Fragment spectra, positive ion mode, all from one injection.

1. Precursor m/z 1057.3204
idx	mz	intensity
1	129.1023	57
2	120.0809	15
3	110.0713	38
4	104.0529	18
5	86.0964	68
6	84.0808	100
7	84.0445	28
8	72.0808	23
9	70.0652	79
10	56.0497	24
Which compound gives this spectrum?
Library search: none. No confident formula. Fragments with one fitting formula: 129.1023 C6H13N2O+, 120.0809 C8H10N+, 110.0713 C5H8N3+, 86.0964 C5H12N+, 84.0808 C5H10N+, 84.0445 C4H6NO+, 72.0808 C4H10N+, 70.0652 C4H8N+, 56.0497 C3H6N+. Commonly read as 110.0713 (histidine immonium), 86.0964 (leucine or isoleucine immonium), 84.0808 (lysine or pipecolate immonium), though other structures fit. tR 4.5 min.

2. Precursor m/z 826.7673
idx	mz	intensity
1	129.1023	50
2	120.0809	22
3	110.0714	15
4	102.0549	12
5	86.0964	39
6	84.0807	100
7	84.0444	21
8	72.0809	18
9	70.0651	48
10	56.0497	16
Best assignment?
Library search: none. No confident formula. Fragments with one fitting formula: 129.1023 C6H13N2O+, 120.0809 C8H10N+, 110.0714 C5H8N3+, 102.0549 C4H8NO2+, 86.0964 C5H12N+, 84.0807 C5H10N+, 84.0444 C4H6NO+, 72.0809 C4H10N+, 70.0651 C4H8N+, 56.0497 C3H6N+. Commonly read as 120.0809 (phenylalanine immonium), 110.0714 (histidine immonium), 86.0964 (leucine or isoleucine immonium), though other structures fit. tR 4.4 min.

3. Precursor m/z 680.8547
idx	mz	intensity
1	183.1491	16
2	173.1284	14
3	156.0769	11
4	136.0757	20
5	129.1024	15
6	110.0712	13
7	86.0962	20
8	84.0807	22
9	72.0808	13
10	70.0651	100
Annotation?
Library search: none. No confident formula. Fragments with one fitting formula: 173.1284 C8H17N2O2+, 156.0769 C6H10N3O2+, 136.0757 C8H10NO+, 129.1024 C6H13N2O+, 110.0712 C5H8N3+, 86.0962 C5H12N+, 84.0807 C5H10N+, 72.0808 C4H10N+, 70.0651 C4H8N+. Commonly read as 136.0757 (tyrosine immonium), 86.0962 (leucine or isoleucine immonium), 84.0807 (lysine or pipecolate immonium), though other structures fit. tR 4.2 min.

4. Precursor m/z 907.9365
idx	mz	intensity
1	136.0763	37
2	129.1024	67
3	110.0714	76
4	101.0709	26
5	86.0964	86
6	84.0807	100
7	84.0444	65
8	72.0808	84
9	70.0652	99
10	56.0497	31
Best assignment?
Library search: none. No confident formula. Fragments with one fitting formula: 129.1024 C6H13N2O+, 110.0714 C5H8N3+, 101.0709 C4H9N2O+, 86.0964 C5H12N+, 84.0807 C5H10N+, 84.0444 C4H6NO+, 72.0808 C4H10N+, 70.0652 C4H8N+, 56.0497 C3H6N+. Commonly read as 110.0714 (histidine immonium), 86.0964 (leucine or isoleucine immonium), 84.0807 (lysine or pipecolate immonium), though other structures fit. tR 4.5 min.

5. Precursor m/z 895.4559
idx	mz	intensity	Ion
1	136.0757	9	C8H10NO+
2	129.1024	46	C6H13N2O+
3	120.0809	19	C8H10N+
4	101.0713	7	C4H9N2O+
5	86.0965	23	C5H12N+
6	84.0808	77	C5H10N+
7	84.0446	13	C4H6NO+
8	72.0807	10	C4H10N+
9	70.0651	100	C4H8N+
10	56.0497	13	C3H6N+
What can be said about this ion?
C42H64N8NaO12+; most likely C21H32N4O6 as [2M+Na]+. No structure assigned. This ion alone may not settle the call. tR 4.4 min.

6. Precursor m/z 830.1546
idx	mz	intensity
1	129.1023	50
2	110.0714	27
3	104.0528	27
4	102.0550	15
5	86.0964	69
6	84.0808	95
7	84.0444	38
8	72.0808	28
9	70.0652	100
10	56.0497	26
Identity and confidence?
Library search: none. No confident formula. Fragments with one fitting formula: 129.1023 C6H13N2O+, 110.0714 C5H8N3+, 102.0550 C4H8NO2+, 86.0964 C5H12N+, 84.0808 C5H10N+, 84.0444 C4H6NO+, 72.0808 C4H10N+, 70.0652 C4H8N+, 56.0497 C3H6N+. Commonly read as 110.0714 (histidine immonium), 86.0964 (leucine or isoleucine immonium), 84.0808 (lysine or pipecolate immonium), though other structures fit. tR 4.4 min.

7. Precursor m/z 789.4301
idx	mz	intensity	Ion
1	789.4282	76	C33H61N10O10S+ (precursor)
2	356.1620	13
3	287.1423	11
4	174.0583	10	C7H12NO2S+
5	146.0632	9	C6H12NOS+
6	104.0529	14	C4H10NS+
7	86.0964	100	C5H12N+
8	84.0808	9	C5H10N+
9	72.0808	25	C4H10N+
10	70.0652	40	C4H8N+
Identity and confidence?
Ion formula probably C33H61N10O10S+. tR 4.3 min.

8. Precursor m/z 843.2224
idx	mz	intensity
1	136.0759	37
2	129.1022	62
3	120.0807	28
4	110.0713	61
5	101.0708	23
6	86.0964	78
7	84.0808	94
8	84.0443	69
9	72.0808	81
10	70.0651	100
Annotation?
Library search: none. No confident formula. Fragments with one fitting formula: 136.0759 C8H10NO+, 129.1022 C6H13N2O+, 120.0807 C8H10N+, 110.0713 C5H8N3+, 101.0708 C4H9N2O+, 86.0964 C5H12N+, 84.0808 C5H10N+, 84.0443 C4H6NO+, 72.0808 C4H10N+, 70.0651 C4H8N+. Commonly read as 136.0759 (tyrosine immonium), 120.0807 (phenylalanine immonium), 110.0713 (histidine immonium), though other structures fit. tR 4.5 min.

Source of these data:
Organism: Mus musculus
MS platform: Q Exactive
Preparation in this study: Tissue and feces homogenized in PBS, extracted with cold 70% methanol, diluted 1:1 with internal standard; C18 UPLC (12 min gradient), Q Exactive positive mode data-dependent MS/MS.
Extract: 70% methanol
Material: ileum
Project: BAAT knockout mouse metabolome
Accession: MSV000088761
